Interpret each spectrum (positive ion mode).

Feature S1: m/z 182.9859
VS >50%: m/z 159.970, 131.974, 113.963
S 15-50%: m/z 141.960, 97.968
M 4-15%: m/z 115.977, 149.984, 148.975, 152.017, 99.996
Reads as inorganic or metal-containing ion. Confidence 0.80. RT 1.4 min.

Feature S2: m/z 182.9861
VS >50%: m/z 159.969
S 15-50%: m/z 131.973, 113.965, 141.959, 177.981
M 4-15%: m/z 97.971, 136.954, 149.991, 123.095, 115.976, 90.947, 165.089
Reads as inorganic or metal-containing ion. Confidence 0.80. RT 1.4 min.

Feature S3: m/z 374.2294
VS >50%: m/z 215.141 [C10H19N2O3+ loss of C7H13NO3], 86.096 [C5H12N+]
S 15-50%: m/z 132.103 [C6H14NO2+], 197.133 [C15H17+ loss of C2H15N3O6], 355.238, 214.159 [C15H20N+ loss of C2H12N2O6], 243.135 [C11H19N2O4+ loss of C6H13NO2], 84.043, 129.066 [C5H9N2O2+], 216.146, 240.139 [C16H18NO+ loss of CH14N2O5], 225.125, 110.076
M 4-15%: m/z 133.062 [C4H9N2O3+]
Tentative composition C17H32N3O6+. This scan alone may not settle the call. Confidence 0.79. RT 1.4 min.
Ranked candidates for C17H31N3O6 [M+H]+: Glu-Ile-Leu, CCC(C)C(NC(=O)C(N)CCC(=O)O)C(=O)NC(CC(C)C)C(=O)O, p=5%; Glu-Leu-Ile, CCC(C)C(NC(=O)C(CC(C)C)NC(=O)C(N)CCC(=O)O)C(=O)O, p=5%; Leu-Glu-Leu, CC(C)CC(N)C(=O)NC(CCC(=O)O)C(=O)NC(CC(C)C)C(=O)O, p=4%; Ile-Glu-Ile, CCC(C)C(N)C(=O)NC(CCC(=O)O)C(=O)NC(C(=O)O)C(C)CC, p=4%; something else, p=82%

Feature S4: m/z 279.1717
VS >50%: m/z 120.081 [C8H10N+ loss of C7H13NO3]
S 15-50%: m/z 86.096 [C5H12N+ loss of C10H11NO3], 213.924, 121.087, 233.163, 231.935
M 4-15%: m/z 132.100, 172.950, 199.132 [C11H19O3+ loss of C4H4N2], 129.104, 220.105, 87.102, 84.046, 201.921
Likely formula C15H22N2O3 ([M+H]+, ion C15H23N2O3+). Class: Carboxylic acids and derivatives. Confidence 0.83. RT 1.2 min.

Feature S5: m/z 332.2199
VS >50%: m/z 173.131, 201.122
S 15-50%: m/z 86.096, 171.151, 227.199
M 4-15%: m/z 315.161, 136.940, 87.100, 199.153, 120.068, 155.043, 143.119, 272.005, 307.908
Tentative composition C15H30N3O5+. This scan alone may not settle the call. RT 1.3 min.

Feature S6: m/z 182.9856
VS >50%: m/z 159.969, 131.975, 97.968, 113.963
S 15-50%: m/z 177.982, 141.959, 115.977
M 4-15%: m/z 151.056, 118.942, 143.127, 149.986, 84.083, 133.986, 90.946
Reads as inorganic or metal-containing ion. Confidence 0.80. RT 1.4 min.

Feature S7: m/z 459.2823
VS >50%: m/z 89.059 [C4H9O2+], 133.086 [C6H13O3+]
S 15-50%: m/z 177.114, 229.154
M 4-15%: m/z 215.142 [C15H19O+], 201.128 [C14H17O+], 107.074, 103.040, 173.092, 131.096, 230.115, 233.155 [C15H21O2+], 95.961, 187.108
[M+H]+ of C20H42O11, probably decaethylene glycol, OCCOCCOCCOCCOCCOCCOCCOCCOCCOCCO. This scan alone may not settle the call. Confidence 0.76. RT 1.2 min.
Ranked candidates for C20H42O11 [M+H]+: decaethylene glycol, OCCOCCOCCOCCOCCOCCOCCOCCOCCOCCO, p=76%; something else, p=24%

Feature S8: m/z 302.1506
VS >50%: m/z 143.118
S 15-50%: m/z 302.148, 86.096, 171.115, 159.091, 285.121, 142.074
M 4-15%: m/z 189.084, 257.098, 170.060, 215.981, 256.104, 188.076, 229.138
Formula candidates: C16H20N3O3+, score 0.93. Top candidate: [M+H]+ of C16H19N3O3. Under C16H20N3O3+: fragments: 170.060 C11H8NO+, 159.091 C10H11N2+, 143.118 C7H15N2O+, 86.096 C5H12N+. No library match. RT 1.4 min.

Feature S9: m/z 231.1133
VS >50%: m/z 158.097 [C11H12N+ loss of C2H3NO2]
S 15-50%: m/z 231.111 [C13H15N2O2+ precursor], 214.087 [C13H12NO2+ loss of NH3], 188.071 [C11H10NO2+ loss of C2H5N], 168.081 [C12H10N+ loss of CH5NO2]
M 4-15%: m/z 143.075, 130.067, 86.096, 167.075, 156.082 [C11H10N+ loss of C2H5NO2], 129.103, 157.089, 188.045, 147.074
Tentatively Tetrahydroharman-3-carboxylic acid, CC1NC(C(=O)O)Cc2c1[nH]c1ccccc21 (C13H14N2O2, [M+H]+). Class: Harmala alkaloids. Confidence 0.56. RT 1.1 min.
Ranked candidates for C13H14N2O2 [M+H]+: Tetrahydroharman-3-carboxylic acid, CC1NC(C(=O)O)Cc2c1[nH]c1ccccc21, p=56%; something else, p=44%

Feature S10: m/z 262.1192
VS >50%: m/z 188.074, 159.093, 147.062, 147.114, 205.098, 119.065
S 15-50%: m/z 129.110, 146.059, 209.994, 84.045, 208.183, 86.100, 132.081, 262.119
Tentative composition C13H16N3O3+. RT 1.2 min.

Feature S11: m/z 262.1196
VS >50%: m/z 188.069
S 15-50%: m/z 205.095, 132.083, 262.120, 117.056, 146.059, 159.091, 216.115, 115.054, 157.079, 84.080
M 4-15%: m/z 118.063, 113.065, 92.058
Tentative composition C13H16N3O3+. This scan alone may not settle the call. RT 1.2 min.

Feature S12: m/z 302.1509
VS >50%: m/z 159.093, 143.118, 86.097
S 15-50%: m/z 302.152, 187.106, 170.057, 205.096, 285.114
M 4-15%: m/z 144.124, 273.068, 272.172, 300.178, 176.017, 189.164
Fragments with one fitting formula: 86.097 C5H12N+. Often a marker: 86.097 (leucine or isoleucine immonium); isomers are possible. No confident formula. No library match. RT 1.4 min.

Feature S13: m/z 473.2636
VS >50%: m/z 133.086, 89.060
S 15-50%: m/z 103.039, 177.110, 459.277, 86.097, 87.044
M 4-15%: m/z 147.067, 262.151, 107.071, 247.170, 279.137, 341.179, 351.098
Fragments with one fitting formula: 107.071 C4H11O3+, 103.039 C4H7O3+, 89.060 C4H9O2+, 87.044 C4H7O2+, 86.097 C5H12N+. Often a marker: 89.060 (polyethylene glycol unit), 86.097 (leucine or isoleucine immonium); isomers are possible. No confident formula. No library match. RT 1.4 min.

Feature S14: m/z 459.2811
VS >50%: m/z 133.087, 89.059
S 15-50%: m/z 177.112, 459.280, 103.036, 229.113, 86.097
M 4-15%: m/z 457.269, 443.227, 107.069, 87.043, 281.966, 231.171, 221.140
Fragments with one fitting formula: 89.059 C4H9O2+, 87.043 C4H7O2+, 86.097 C5H12N+. Often a marker: 89.059 (polyethylene glycol unit), 86.097 (leucine or isoleucine immonium); isomers are possible. No confident formula. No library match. RT 1.2 min.

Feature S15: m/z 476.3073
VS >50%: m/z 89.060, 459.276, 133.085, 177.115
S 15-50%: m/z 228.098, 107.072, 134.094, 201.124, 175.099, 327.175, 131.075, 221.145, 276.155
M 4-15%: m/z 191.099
Tentative composition C20H46NO11+. RT 1.2 min.

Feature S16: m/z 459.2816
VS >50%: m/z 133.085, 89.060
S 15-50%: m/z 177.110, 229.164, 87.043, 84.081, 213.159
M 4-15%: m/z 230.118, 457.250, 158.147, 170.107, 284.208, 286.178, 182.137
Fragments with one fitting formula: 89.060 C4H9O2+, 84.081 C5H10N+. Often a marker: 89.060 (polyethylene glycol unit), 84.081 (lysine or pipecolate immonium); isomers are possible. No confident formula. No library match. RT 1.2 min.

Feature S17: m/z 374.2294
VS >50%: m/z 215.138 [C10H19N2O3+ loss of C7H13NO3], 132.102 [C6H14NO2+]
S 15-50%: m/z 214.156, 86.097 [C5H12N+], 197.130 [C10H17N2O2+ loss of C7H15NO4], 245.182, 84.043 [C4H6NO+], 242.152, 203.145, 203.108 [C13H15O2+ loss of C4H17N3O4], 244.142, 224.136, 198.126, 159.094
Tentative composition C17H32N3O6+. This scan alone may not settle the call. Confidence 0.75. RT 1.3 min.
Ranked candidates for C17H31N3O6 [M+H]+: Glu-Ile-Leu, CCC(C)C(NC(=O)C(N)CCC(=O)O)C(=O)NC(CC(C)C)C(=O)O, p=5%; Glu-Leu-Ile, CCC(C)C(NC(=O)C(CC(C)C)NC(=O)C(N)CCC(=O)O)C(=O)O, p=5%; Leu-Glu-Leu, CC(C)CC(N)C(=O)NC(CCC(=O)O)C(=O)NC(CC(C)C)C(=O)O, p=4%; Ile-Glu-Ile, CCC(C)C(N)C(=O)NC(CCC(=O)O)C(=O)NC(C(=O)O)C(C)CC, p=4%; something else, p=82%

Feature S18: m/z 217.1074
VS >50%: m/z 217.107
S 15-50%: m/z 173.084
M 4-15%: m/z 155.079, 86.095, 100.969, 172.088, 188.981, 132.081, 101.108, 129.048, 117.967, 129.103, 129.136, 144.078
Fragments with one fitting formula: 132.081 C9H10N+, 101.108 C5H13N2+. No confident formula. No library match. RT 1.1 min.

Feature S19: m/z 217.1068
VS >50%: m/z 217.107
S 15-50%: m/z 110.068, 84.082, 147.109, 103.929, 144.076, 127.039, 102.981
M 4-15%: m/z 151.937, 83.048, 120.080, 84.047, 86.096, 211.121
Fragments with one fitting formula: 86.096 C5H12N+. Often a marker: 86.096 (leucine or isoleucine immonium); isomers are possible. No confident formula. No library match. RT 1.1 min.

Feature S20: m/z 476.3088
VS >50%: m/z 459.281 [C20H43O11+ loss of NH3], 133.088, 177.111, 89.061 [C4H9O2+]
S 15-50%: m/z 476.302 [C20H46NO11+ precursor], 327.181, 86.097, 103.039 [C4H7O3+], 343.161, 120.080, 460.288, 221.138 [C10H21O5+], 300.196
M 4-15%: m/z 201.129 [C14H17O+]
Tentative composition C20H46NO11+. Class: Organooxygen compounds. Confidence 0.74. RT 1.2 min.

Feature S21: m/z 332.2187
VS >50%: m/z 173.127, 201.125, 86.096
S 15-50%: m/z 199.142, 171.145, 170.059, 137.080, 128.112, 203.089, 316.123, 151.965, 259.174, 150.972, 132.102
Tentative composition C15H30N3O5+. RT 1.3 min.

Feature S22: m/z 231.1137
VS >50%: m/z 158.097 [C11H12N+ loss of C2H3NO2], 231.114 [C13H15N2O2+ precursor]
S 15-50%: m/z 188.069 [C11H10NO2+ loss of C2H5N], 214.086 [C13H12NO2+ loss of NH3], 130.063, 168.080 [C12H10N+ loss of CH5NO2], 143.075, 84.082 [C5H10N+ loss of C8H5NO2], 159.099
M 4-15%: m/z 144.079, 156.090, 142.065 [C10H8N+ loss of C3H7NO2], 196.075 [C13H10NO+ loss of H2O + NH3], 175.130
[M+H]+ of C13H14N2O2; a weak lead is Tetrahydroharman-3-carboxylic acid, CC1NC(C(=O)O)Cc2c1[nH]c1ccccc21 or something close to it. Confidence 0.58. RT 1.1 min.
Ranked candidates for C13H14N2O2 [M+H]+: Tetrahydroharman-3-carboxylic acid, CC1NC(C(=O)O)Cc2c1[nH]c1ccccc21, p=34%; something else, p=66%

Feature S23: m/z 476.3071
VS >50%: m/z 459.282 [C20H43O11+ loss of NH3], 89.059 [C4H9O2+], 133.087 [C6H13O3+]
S 15-50%: m/z 177.113 [C8H17O4+], 86.095, 476.312 [C20H46NO11+ precursor], 228.098, 460.297, 247.113, 193.062
M 4-15%: m/z 265.164, 461.297, 137.071, 245.081
Tentative composition C20H46NO11+. Confidence 0.74. RT 1.2 min.

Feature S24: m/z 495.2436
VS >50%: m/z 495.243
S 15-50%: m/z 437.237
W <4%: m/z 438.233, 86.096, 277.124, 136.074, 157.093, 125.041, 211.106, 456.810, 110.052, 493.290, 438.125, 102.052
Fragments with one fitting formula: 86.096 C5H12N+. No confident formula. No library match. RT 1.4 min.

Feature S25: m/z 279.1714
VS >50%: m/z 120.081 [C8H10N+ loss of C7H13NO3], 86.096 [C5H12N+ loss of C10H11NO3]
S 15-50%: m/z 279.169 [C15H23N2O3+ precursor]
M 4-15%: m/z 231.936, 132.101, 213.926, 84.079, 166.087 [C9H12NO2+ loss of C6H11NO], 251.092, 263.078, 159.968, 269.159, 236.916, 121.085
Likely formula C15H22N2O3 ([M+H]+, ion C15H23N2O3+). Class: Carboxylic acids and derivatives. Confidence 0.84. RT 1.2 min.

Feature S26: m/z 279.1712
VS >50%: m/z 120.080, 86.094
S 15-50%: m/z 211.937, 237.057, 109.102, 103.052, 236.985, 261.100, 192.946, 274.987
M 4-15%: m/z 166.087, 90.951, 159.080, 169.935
[M+H]+ of C15H22N2O3; a weak lead is H-Leu-Phe-OH, CC(C)CC(N)C(=O)NC(Cc1ccccc1)C(=O)O or something close to it. Much of the strong signal is not assigned to this ion. RT 1.1 min.

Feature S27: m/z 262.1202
VS >50%: m/z 188.074, 146.060 [C9H8NO+ loss of C4H8N2O2]
S 15-50%: m/z 205.098 [C11H13N2O2+ loss of C2H3NO], 86.097 [C5H12N+ loss of C8H4N2O3], 245.110, 216.112 [C12H14N3O+ loss of CH2O2], 262.120 [C13H16N3O3+ precursor], 130.066 [C9H8N+ loss of C4H8N2O3], 85.040 [C3H5N2O+ loss of C10H11NO2], 132.079, 136.076 [C8H10NO+ loss of C5H6N2O2], 244.128, 213.888
M 4-15%: m/z 176.983
Tentative composition C13H16N3O3+. Confidence 0.74. RT 1.2 min.

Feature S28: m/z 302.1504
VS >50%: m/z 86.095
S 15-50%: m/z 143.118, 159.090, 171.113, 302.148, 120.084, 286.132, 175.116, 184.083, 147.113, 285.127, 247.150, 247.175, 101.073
Tentative composition C16H20N3O3+. This scan alone may not settle the call. RT 1.3 min.

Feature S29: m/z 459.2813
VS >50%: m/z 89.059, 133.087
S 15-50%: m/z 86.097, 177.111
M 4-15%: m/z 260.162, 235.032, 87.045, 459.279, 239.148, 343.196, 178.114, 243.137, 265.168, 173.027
Fragments with one fitting formula: 89.059 C4H9O2+, 87.045 C4H7O2+, 86.097 C5H12N+. Often a marker: 89.059 (polyethylene glycol unit), 86.097 (leucine or isoleucine immonium); isomers are possible. Formula candidates: C21H39N4O7+, score 0.42. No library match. RT 1.2 min.

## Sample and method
Sample origin: Homo sapiens
Instrument: maXis
Study design: Fecal swab extracts from citizen-science participants were profiled by untargeted LC-MS/MS. The design compares people who reported no antibiotic use in the past year with those who used antibiotics recently.
This injection: material: feces (swab extract); extract: 90% ethanol; method: RP C18 LC-MS/MS positive, maXis qTOF
Project: AMG 500 antibiotics 09222016
